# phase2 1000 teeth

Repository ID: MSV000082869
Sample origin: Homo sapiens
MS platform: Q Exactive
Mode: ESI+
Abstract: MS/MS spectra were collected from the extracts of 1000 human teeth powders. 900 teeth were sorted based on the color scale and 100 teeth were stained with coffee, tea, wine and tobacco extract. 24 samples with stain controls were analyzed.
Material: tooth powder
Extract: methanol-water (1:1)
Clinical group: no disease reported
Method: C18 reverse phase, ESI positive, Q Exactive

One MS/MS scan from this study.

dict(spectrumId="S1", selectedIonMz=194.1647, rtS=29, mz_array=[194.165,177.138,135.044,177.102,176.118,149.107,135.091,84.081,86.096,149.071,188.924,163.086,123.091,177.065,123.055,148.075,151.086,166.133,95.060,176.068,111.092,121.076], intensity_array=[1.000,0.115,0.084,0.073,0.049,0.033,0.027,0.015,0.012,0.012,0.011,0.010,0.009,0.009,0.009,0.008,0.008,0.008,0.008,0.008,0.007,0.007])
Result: C11H20N3+; most likely C11H19N3 as [M+H]+. No structure assigned.
